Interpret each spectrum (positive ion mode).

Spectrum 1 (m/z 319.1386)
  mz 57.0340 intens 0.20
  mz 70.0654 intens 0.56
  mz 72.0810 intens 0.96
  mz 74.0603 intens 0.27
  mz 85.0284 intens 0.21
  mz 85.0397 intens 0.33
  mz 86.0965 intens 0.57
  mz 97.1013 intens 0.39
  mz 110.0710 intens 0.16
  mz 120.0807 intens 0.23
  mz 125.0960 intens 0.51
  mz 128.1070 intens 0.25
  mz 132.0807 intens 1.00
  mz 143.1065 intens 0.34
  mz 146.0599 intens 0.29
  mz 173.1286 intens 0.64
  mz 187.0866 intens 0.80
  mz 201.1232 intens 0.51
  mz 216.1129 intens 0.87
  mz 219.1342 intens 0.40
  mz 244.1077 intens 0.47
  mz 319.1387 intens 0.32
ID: Tentatively NCC(=O)NC(Cc1c[nH]c2ccccc12)C(=O)NCC(=O)O or a related isomer (C15H18N4O4, [M+H]+). (p = 0.53). RT 86 s.
Peak formulas, by exact mass: 57.0340 = C3H5O+; 70.0654 = C4H8N+; 72.0810 = C4H10N+; 74.0603 = C3H8NO+; 85.0284 = C4H5O2+; 85.0397 = C3H5N2O+; 86.0965 = C5H12N+; 97.1013 = C7H13+; 110.0710 = C5H8N3+; 120.0807 = C8H10N+; 125.0960 = C8H13O+; 128.1070 = C7H14NO+; 132.0807 = C9H10N+; 143.1065 = C8H15O2+; 146.0599 = C9H8NO+; 187.0866 = C11H11N2O+; 216.1129 = C12H14N3O+; 244.1077 = C13H14N3O2+; 319.1387 = C15H19N4O4+ (precursor)
Structure candidates for C15H18N4O4 [M+H]+, most likely first: NCC(=O)NC(Cc1c[nH]c2ccccc12)C(=O)NCC(=O)O, p=53%; not listed, p=47%

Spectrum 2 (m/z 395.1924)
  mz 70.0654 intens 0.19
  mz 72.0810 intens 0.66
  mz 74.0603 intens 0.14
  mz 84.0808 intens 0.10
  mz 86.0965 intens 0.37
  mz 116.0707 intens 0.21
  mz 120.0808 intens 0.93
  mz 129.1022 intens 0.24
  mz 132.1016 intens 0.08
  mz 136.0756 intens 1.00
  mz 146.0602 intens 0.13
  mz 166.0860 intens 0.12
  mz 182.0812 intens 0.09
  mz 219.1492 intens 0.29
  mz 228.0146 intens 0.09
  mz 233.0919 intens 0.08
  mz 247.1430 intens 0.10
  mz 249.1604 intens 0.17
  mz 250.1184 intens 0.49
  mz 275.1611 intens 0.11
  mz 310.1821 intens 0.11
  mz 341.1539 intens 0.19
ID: Tentatively Asn-Tyr-Val, CC(C)C(NC(=O)C(Cc1ccc(O)cc1)NC(=O)C(N)CC(N)=O)C(=O)O or a related isomer (C18H26N4O6, [M+H]+). (p = 0.51). RT 86 s.
Peak formulas, by exact mass: 70.0654 = C4H8N+; 72.0810 = C4H10N+; 74.0603 = C3H8NO+; 84.0808 = C5H10N+; 86.0965 = C5H12N+; 116.0707 = C5H10NO2+; 120.0808 = C8H10N+; 129.1022 = C6H13N2O+; 132.1016 = C6H14NO2+; 136.0756 = C8H10NO+; 146.0602 = C9H8NO+; 166.0860 = C9H12NO2+; 182.0812 = C9H12NO3+; 219.1492 = C13H19N2O+; 233.0919 = C12H13N2O3+; 247.1430 = C14H19N2O2+; 249.1604 = C14H21N2O2+; 250.1184 = C12H16N3O3+; 275.1611 = C12H23N2O5+

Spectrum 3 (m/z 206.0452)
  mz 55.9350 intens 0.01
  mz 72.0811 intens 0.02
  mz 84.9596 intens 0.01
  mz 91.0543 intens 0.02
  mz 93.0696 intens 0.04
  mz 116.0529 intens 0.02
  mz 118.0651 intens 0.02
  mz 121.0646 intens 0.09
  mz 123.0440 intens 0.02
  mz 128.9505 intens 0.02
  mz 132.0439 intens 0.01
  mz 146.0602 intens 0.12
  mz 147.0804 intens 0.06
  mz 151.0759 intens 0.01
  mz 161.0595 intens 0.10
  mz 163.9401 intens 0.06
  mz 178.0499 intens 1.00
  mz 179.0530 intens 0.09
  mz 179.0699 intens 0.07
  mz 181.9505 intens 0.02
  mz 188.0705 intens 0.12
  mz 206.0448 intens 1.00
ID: Tentatively xanthurenic acid, O=C(O)c1cc(O)c2cccc(O)c2n1 (C10H7NO4, [M+H]+). Likely class: Quinolines and derivatives. (p = 0.66). RT 88 s.
Peak formulas, by exact mass: 178.0499 = C9H8NO3+; 206.0448 = C10H8NO4+ (precursor)
Structure candidates for C10H7NO4 [M+H]+, most likely first: xanthurenic acid, O=C(O)c1cc(O)c2cccc(O)c2n1, p=66%; not listed, p=34%

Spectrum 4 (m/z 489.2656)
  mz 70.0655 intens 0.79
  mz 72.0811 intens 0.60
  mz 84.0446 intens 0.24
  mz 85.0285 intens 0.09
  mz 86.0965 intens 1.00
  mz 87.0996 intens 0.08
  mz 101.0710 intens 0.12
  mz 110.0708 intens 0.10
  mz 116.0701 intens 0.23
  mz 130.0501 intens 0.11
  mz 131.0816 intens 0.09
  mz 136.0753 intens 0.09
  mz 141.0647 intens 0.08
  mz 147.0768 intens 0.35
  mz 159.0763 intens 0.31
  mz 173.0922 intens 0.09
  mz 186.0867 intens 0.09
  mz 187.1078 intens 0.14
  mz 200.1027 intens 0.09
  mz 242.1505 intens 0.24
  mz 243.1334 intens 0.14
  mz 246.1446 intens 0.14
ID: Fragments with one fitting formula: 130.0501 C5H8NO3+, 116.0701 C5H10NO2+, 110.0708 C5H8N3+, 101.0710 C4H9N2O+, 86.0965 C5H12N+, 85.0285 C4H5O2+, 84.0446 C4H6NO+, 72.0811 C4H10N+, 70.0655 C4H8N+. RT 88 s.

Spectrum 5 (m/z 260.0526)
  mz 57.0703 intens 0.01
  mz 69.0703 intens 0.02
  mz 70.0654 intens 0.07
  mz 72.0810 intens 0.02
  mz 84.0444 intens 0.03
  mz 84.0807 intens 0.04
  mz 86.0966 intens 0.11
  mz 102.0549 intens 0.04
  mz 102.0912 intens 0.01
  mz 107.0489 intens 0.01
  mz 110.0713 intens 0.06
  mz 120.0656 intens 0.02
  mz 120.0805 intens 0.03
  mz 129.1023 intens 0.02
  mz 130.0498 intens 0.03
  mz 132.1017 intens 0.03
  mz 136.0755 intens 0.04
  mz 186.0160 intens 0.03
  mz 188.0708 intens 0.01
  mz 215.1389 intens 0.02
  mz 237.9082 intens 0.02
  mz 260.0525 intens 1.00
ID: Ion formula C11H11NNaO5+; adduct and structure open. This ion alone may not settle the call. RT 88 s.

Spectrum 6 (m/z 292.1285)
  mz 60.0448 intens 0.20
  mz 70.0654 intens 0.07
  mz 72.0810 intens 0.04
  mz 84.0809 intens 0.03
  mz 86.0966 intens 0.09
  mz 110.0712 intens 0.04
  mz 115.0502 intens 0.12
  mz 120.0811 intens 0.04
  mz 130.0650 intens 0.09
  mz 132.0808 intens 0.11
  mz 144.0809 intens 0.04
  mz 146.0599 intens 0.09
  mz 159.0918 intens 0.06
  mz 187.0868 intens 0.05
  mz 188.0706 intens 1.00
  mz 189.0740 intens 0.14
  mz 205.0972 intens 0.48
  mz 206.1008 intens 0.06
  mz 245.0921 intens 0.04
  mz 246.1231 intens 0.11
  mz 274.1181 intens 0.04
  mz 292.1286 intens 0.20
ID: Likely NC(CO)C(=O)NC(Cc1c[nH]c2ccccc12)C(=O)O or a close isomer (C14H17N3O4, [M+H]+). Likely class: Carboxylic acids and derivatives. (p = 0.73). RT 89 s.
Peak formulas, by exact mass: 60.0448 = C2H6NO+; 70.0654 = C4H8N+; 72.0810 = C4H10N+; 86.0966 = C5H12N+; 115.0502 = C4H7N2O2+; 120.0811 = C8H10N+; 130.0650 = C9H8N+; 132.0808 = C9H10N+; 146.0599 = C9H8NO+; 159.0918 = C10H11N2+; 187.0868 = C11H11N2O+; 188.0706 = C11H10NO2+; 205.0972 = C11H13N2O2+; 246.1231 = C13H16N3O2+; 292.1286 = C14H18N3O4+ (precursor)
Structure candidates for C14H17N3O4 [M+H]+, most likely first: NC(CO)C(=O)NC(Cc1c[nH]c2ccccc12)C(=O)O, p=73%; not listed, p=27%

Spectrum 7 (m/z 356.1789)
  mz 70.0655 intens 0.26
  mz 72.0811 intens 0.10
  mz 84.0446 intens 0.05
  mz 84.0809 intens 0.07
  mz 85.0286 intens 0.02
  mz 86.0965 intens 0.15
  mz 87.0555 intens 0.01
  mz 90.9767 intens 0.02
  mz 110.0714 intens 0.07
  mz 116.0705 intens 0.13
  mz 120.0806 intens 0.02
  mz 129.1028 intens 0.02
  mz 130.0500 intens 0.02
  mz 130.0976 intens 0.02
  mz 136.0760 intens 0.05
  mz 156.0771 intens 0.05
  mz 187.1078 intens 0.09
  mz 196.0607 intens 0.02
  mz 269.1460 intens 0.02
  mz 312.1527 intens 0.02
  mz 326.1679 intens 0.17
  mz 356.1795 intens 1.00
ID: Precursor loses CH2O to 326.1679. Fragments with one fitting formula: 136.0760 C8H10NO+, 130.0500 C5H8NO3+, 129.1028 C6H13N2O+, 120.0806 C8H10N+, 116.0705 C5H10NO2+, 87.0555 C3H7N2O+, 86.0965 C5H12N+, 85.0286 C4H5O2+, 84.0809 C5H10N+, 84.0446 C4H6NO+, 72.0811 C4H10N+, 70.0655 C4H8N+. Candidate ion formulas, none certain: C14H27N3NaO6+ (94% of fragment height). RT 90 s.

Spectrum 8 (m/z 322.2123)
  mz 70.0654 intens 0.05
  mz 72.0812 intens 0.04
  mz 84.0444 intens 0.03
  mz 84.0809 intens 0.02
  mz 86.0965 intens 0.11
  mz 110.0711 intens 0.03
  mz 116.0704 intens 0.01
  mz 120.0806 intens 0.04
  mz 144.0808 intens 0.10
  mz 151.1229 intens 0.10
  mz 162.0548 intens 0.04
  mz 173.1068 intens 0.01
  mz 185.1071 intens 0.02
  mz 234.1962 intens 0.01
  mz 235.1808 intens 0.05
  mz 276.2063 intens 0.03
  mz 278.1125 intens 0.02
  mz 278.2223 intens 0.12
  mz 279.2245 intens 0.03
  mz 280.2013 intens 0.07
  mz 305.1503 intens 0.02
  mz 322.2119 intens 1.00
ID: C17H28N3O3+; most likely C17H27N3O3 as [M+H]+. No structure assigned. A better scan would help confirm this. (p = 0.70). RT 90 s.
Peak formulas, by exact mass: 70.0654 = C4H8N+; 72.0812 = C4H10N+; 84.0444 = C4H6NO+; 84.0809 = C5H10N+; 86.0965 = C5H12N+; 110.0711 = C5H8N3+; 116.0704 = C5H10NO2+; 120.0806 = C8H10N+; 144.0808 = C10H10N+; 151.1229 = C9H15N2+; 162.0548 = C9H8NO2+; 173.1068 = C11H13N2+; 234.1962 = C14H24N3+; 235.1808 = C14H23N2O+; 276.2063 = C16H26N3O+; 278.2223 = C16H28N3O+; 280.2013 = C15H26N3O2+; 322.2119 = C17H28N3O3+ (precursor)

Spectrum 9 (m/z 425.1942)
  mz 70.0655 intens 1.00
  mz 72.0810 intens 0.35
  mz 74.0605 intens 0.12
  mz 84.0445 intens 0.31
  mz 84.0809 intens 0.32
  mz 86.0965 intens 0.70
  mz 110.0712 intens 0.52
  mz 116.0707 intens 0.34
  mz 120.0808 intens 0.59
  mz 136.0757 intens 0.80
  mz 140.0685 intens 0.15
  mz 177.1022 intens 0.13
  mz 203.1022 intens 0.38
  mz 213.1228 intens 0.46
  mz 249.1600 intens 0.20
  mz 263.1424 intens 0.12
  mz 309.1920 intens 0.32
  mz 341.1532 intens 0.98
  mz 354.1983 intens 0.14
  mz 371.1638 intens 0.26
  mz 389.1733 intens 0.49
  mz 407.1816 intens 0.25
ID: Precursor loses 2 H2O to 389.1733, 3 H2O to 371.1638, C6H10O5 to 263.1424. Fragments with one fitting formula: 120.0808 C8H10N+, 116.0707 C5H10NO2+, 86.0965 C5H12N+, 84.0809 C5H10N+, 84.0445 C4H6NO+, 74.0605 C3H8NO+, 72.0810 C4H10N+, 70.0655 C4H8N+. RT 90 s.

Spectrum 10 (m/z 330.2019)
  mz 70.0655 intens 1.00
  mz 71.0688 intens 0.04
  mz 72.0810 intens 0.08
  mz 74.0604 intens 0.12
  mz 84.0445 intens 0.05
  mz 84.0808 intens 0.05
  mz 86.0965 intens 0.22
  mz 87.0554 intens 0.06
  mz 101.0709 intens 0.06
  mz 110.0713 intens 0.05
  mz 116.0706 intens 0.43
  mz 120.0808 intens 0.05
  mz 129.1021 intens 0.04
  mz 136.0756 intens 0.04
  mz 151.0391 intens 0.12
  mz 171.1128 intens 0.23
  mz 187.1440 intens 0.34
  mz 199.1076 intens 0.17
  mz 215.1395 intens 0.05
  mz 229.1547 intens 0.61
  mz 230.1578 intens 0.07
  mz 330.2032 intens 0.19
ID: C15H28N3O5+; most likely C15H27N3O5 as [M+H]+. No structure assigned. Likely class: Carboxylic acids and derivatives. (p = 0.98). RT 91 s.
Peak formulas, by exact mass: 70.0655 = C4H8N+; 72.0810 = C4H10N+; 74.0604 = C3H8NO+; 84.0445 = C4H6NO+; 84.0808 = C5H10N+; 86.0965 = C5H12N+; 87.0554 = C3H7N2O+; 101.0709 = C4H9N2O+; 110.0713 = C5H8N3+; 116.0706 = C5H10NO2+; 120.0808 = C8H10N+; 151.0391 = C8H7O3+; 171.1128 = C8H15N2O2+; 187.1440 = C9H19N2O2+; 199.1076 = C9H15N2O3+; 215.1395 = C10H19N2O3+; 229.1547 = C11H21N2O3+; 330.2032 = C15H28N3O5+ (precursor)
Structure candidates for C15H27N3O5 [M+H]+, most likely first: Thr-Ile-Pro, CCC(C)C(NC(=O)C(N)C(C)O)C(=O)N1CCCC1C(=O)O, p=18%; Thr-Pro-Ile, CCC(C)C(NC(=O)C1CCCN1C(=O)C(N)C(C)O)C(=O)O, p=4%; not listed, p=78%

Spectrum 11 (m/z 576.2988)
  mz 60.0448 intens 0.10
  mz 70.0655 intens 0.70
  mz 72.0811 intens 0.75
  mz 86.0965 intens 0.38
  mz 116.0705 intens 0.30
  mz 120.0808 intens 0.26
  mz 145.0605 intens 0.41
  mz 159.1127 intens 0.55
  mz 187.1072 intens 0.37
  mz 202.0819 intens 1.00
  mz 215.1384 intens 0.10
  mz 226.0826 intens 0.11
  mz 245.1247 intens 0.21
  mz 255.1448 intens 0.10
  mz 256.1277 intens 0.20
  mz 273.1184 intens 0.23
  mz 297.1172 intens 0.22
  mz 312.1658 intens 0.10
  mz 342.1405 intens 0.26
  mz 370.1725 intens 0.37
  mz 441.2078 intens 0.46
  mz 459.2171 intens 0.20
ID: Fragments with one fitting formula: 145.0605 C5H9N2O3+, 120.0808 C8H10N+, 116.0705 C5H10NO2+, 86.0965 C5H12N+, 72.0811 C4H10N+, 70.0655 C4H8N+, 60.0448 C2H6NO+. RT 91 s.

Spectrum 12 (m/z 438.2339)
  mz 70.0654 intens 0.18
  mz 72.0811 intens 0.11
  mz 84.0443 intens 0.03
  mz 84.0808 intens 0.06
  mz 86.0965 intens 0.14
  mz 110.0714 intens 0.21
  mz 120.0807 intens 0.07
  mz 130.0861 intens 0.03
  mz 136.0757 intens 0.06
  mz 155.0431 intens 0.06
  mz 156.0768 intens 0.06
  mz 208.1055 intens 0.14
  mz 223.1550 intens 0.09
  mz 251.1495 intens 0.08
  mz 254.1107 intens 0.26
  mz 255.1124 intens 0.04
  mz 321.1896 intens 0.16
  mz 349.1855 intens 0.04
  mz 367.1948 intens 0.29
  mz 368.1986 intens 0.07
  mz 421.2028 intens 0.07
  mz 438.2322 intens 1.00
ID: Best ion formula, uncertain: C18H33N5NaO6+. A better scan would help confirm this. (p = 0.73). RT 91 s.
Peak formulas, by exact mass: 70.0654 = C4H8N+; 72.0811 = C4H10N+; 84.0443 = C4H6NO+; 84.0808 = C5H10N+; 86.0965 = C5H12N+; 110.0714 = C5H8N3+; 120.0807 = C8H10N+; 130.0861 = C6H12NO2+; 136.0757 = C8H10NO+; 155.0431 = C4H8N2NaO3+; 156.0768 = C6H10N3O2+; 208.1055 = C8H15N3NaO2+; 321.1896 = C14H26N4NaO3+; 367.1948 = C15H28N4NaO5+; 421.2028 = C18H30N4NaO6+; 438.2322 = C18H33N5NaO6+ (precursor)

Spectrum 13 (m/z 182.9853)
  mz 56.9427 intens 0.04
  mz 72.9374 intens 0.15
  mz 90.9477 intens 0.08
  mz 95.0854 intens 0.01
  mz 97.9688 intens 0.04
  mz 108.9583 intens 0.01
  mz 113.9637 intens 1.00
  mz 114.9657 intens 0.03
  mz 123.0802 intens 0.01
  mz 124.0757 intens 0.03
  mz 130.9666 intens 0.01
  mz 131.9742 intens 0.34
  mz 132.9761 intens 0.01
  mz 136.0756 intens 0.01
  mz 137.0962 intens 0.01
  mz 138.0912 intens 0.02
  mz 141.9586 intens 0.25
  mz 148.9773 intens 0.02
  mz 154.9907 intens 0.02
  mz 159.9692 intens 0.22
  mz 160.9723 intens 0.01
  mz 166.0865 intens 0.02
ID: Likely inorganic or metal-containing ion. (p = 0.80). RT 92 s.

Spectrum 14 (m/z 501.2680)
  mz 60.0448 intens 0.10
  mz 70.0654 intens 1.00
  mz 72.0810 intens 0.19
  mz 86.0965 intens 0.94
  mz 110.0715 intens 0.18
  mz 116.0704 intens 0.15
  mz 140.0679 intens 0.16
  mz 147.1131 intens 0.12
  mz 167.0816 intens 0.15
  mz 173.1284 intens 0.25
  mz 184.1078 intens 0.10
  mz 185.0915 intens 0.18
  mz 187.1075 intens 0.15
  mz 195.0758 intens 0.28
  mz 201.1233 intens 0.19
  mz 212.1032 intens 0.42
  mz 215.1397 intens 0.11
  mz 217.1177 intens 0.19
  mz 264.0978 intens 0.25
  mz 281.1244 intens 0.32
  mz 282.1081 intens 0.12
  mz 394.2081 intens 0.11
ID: Fragments with one fitting formula: 116.0704 C5H10NO2+, 86.0965 C5H12N+, 72.0810 C4H10N+, 70.0654 C4H8N+, 60.0448 C2H6NO+. RT 93 s.

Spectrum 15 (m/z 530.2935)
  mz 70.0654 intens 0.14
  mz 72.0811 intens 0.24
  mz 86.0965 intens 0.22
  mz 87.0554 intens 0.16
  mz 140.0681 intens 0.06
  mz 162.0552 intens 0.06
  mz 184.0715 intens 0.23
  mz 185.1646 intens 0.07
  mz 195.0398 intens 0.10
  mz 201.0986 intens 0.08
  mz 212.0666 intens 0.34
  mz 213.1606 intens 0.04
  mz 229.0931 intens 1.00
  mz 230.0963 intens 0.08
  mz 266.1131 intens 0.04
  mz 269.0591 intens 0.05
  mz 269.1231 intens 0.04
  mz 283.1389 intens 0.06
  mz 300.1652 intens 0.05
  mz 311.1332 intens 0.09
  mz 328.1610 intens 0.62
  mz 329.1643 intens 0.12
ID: Fragments with one fitting formula: 87.0554 C3H7N2O+, 86.0965 C5H12N+, 72.0811 C4H10N+, 70.0654 C4H8N+. RT 94 s.

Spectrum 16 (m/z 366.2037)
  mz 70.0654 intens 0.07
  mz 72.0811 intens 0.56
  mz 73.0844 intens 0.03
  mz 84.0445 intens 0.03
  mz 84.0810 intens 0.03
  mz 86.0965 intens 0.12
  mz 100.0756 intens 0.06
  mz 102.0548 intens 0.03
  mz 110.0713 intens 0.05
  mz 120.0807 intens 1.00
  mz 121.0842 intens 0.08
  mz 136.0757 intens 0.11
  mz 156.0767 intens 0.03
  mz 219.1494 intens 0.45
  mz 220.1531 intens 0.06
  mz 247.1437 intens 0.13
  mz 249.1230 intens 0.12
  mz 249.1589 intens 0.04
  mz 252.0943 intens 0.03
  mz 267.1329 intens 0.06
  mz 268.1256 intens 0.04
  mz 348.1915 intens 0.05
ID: Tentatively Val-Phe-Thr, CC(C)C(N)C(=O)NC(Cc1ccccc1)C(=O)NC(C(=O)O)C(C)O or a related isomer (C18H27N3O5, [M+H]+). Likely class: Polypeptides. (p = 0.69). RT 94 s.
Peak formulas, by exact mass: 70.0654 = C4H8N+; 72.0811 = C4H10N+; 86.0965 = C5H12N+; 100.0756 = C5H10NO+; 110.0713 = C5H8N3+; 120.0807 = C8H10N+; 136.0757 = C8H10NO+; 219.1494 = C13H19N2O+; 247.1437 = C14H19N2O2+; 249.1230 = C13H17N2O3+; 267.1329 = C13H19N2O4+; 348.1915 = C18H26N3O4+
Structure candidates for C18H27N3O5 [M+H]+, most likely first: Val-Phe-Thr, CC(C)C(N)C(=O)NC(Cc1ccccc1)C(=O)NC(C(=O)O)C(C)O, p=69%; not listed, p=31%

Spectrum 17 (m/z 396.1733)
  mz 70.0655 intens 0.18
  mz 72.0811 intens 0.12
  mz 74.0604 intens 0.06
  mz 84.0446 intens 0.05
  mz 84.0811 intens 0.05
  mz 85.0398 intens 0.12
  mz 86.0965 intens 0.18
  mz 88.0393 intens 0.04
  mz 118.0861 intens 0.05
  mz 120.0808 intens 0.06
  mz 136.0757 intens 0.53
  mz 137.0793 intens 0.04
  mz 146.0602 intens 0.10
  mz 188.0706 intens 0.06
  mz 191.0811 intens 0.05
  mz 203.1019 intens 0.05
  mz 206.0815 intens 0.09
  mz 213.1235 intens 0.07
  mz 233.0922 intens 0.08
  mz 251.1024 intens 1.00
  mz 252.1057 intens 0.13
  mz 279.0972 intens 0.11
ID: Tentatively Asp-Tyr-Val, CC(C)C(NC(=O)C(Cc1ccc(O)cc1)NC(=O)C(N)CC(=O)O)C(=O)O or a related isomer (C18H25N3O7, [M+H]+). (p = 0.52). RT 94 s.
Peak formulas, by exact mass: 70.0655 = C4H8N+; 72.0811 = C4H10N+; 74.0604 = C3H8NO+; 84.0446 = C4H6NO+; 84.0811 = C5H10N+; 85.0398 = C3H5N2O+; 86.0965 = C5H12N+; 88.0393 = C3H6NO2+; 118.0861 = C5H12NO2+; 120.0808 = C8H10N+; 136.0757 = C8H10NO+; 146.0602 = C9H8NO+; 188.0706 = C11H10NO2+; 191.0811 = C10H11N2O2+; 203.1019 = C8H15N2O4+; 206.0815 = C11H12NO3+; 213.1235 = C10H17N2O3+; 233.0922 = C12H13N2O3+; 251.1024 = C12H15N2O4+; 279.0972 = C13H15N2O5+
Structure candidates for C18H25N3O7 [M+H]+, most likely first: Asp-Tyr-Val, CC(C)C(NC(=O)C(Cc1ccc(O)cc1)NC(=O)C(N)CC(=O)O)C(=O)O, p=39%; not listed, p=61%

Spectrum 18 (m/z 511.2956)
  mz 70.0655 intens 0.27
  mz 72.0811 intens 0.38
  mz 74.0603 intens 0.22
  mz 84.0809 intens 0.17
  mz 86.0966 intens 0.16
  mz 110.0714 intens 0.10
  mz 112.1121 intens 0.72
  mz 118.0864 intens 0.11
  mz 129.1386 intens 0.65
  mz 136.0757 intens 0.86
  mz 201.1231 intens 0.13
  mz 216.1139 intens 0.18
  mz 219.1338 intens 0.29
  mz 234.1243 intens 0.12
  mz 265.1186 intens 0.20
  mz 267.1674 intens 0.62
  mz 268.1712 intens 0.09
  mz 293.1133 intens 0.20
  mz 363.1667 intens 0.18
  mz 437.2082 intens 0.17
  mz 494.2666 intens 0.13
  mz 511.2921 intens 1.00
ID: Fragments with one fitting formula: 129.1386 C7H17N2+, 118.0864 C5H12NO2+, 112.1121 C7H14N+, 86.0966 C5H12N+, 84.0809 C5H10N+, 74.0603 C3H8NO+, 72.0811 C4H10N+, 70.0655 C4H8N+. Candidate ion formulas, none certain: C25H43N4O5S+ (100% of fragment height). RT 94 s.

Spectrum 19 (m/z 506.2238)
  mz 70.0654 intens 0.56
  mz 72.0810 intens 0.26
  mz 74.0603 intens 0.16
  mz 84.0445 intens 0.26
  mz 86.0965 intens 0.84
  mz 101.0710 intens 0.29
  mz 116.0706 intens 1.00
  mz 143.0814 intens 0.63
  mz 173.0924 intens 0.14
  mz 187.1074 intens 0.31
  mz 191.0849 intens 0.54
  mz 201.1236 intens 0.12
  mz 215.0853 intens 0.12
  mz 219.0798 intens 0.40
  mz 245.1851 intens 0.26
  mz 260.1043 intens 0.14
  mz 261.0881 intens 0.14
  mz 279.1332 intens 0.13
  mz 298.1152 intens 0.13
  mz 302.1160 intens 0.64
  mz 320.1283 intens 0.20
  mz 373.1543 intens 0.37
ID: Fragments with one fitting formula: 116.0706 C5H10NO2+, 101.0710 C4H9N2O+, 86.0965 C5H12N+, 84.0445 C4H6NO+, 74.0603 C3H8NO+, 72.0810 C4H10N+, 70.0654 C4H8N+. RT 95 s.

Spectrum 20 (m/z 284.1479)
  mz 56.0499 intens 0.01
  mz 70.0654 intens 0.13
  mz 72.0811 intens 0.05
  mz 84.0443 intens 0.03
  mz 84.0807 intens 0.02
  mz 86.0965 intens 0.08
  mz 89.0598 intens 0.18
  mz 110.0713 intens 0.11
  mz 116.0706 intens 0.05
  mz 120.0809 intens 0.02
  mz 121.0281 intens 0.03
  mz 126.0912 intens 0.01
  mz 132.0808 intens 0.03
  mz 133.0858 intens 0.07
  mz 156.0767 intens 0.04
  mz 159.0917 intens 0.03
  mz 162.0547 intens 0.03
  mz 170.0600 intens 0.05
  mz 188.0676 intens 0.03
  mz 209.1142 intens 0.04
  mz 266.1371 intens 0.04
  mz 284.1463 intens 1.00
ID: Precursor loses H2O to 266.1371. Fragments with one fitting formula: 159.0917 C10H11N2+, 132.0808 C9H10N+, 120.0809 C8H10N+, 116.0706 C5H10NO2+, 89.0598 C4H9O2+, 86.0965 C5H12N+, 84.0807 C5H10N+, 84.0443 C4H6NO+, 72.0811 C4H10N+, 70.0654 C4H8N+, 56.0499 C3H6N+. RT 96 s.

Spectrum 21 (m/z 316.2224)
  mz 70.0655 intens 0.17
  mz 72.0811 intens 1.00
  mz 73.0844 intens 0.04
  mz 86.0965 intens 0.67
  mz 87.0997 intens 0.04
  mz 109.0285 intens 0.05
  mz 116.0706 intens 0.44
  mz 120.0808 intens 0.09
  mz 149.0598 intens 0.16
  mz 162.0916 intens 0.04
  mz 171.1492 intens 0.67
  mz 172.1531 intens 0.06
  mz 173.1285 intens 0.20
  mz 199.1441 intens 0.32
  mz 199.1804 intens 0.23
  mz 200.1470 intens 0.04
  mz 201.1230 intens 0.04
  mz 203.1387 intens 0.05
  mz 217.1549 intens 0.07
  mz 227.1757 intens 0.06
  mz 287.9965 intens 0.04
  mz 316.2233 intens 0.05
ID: Tentatively CC(C)C(N)C(=O)NC(C(=O)NC(C(=O)O)C(C)C)C(C)C or a related isomer (C15H29N3O4, [M+H]+). Likely class: Polypeptides. (p = 0.69). RT 97 s.
Peak formulas, by exact mass: 70.0655 = C4H8N+; 72.0811 = C4H10N+; 86.0965 = C5H12N+; 109.0285 = C6H5O2+; 116.0706 = C5H10NO2+; 120.0808 = C8H10N+; 149.0598 = C9H9O2+; 162.0916 = C10H12NO+; 171.1492 = C9H19N2O+; 173.1285 = C8H17N2O2+; 199.1441 = C10H19N2O2+; 199.1804 = C11H23N2O+; 203.1387 = C9H19N2O3+; 217.1549 = C10H21N2O3+; 227.1757 = C12H23N2O2+; 316.2233 = C15H30N3O4+ (precursor)
Structure candidates for C15H29N3O4 [M+H]+, most likely first: CC(C)C(N)C(=O)NC(C(=O)NC(C(=O)O)C(C)C)C(C)C, p=69%; not listed, p=31%

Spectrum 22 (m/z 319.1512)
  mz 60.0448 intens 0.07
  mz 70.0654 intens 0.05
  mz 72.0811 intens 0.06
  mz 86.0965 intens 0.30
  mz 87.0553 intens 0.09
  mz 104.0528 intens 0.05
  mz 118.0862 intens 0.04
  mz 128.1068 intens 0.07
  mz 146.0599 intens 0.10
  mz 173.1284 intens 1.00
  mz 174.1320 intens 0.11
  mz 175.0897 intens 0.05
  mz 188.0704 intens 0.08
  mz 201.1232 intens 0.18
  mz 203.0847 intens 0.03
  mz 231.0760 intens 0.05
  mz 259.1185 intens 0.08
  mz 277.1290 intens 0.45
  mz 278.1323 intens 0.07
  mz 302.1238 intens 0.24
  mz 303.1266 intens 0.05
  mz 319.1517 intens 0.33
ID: Best ion formula, uncertain: C14H19N6O3+. A better scan would help confirm this. RT 98 s.

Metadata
Organism: Mus musculus
Mass spectrometer: Q Exactive
Study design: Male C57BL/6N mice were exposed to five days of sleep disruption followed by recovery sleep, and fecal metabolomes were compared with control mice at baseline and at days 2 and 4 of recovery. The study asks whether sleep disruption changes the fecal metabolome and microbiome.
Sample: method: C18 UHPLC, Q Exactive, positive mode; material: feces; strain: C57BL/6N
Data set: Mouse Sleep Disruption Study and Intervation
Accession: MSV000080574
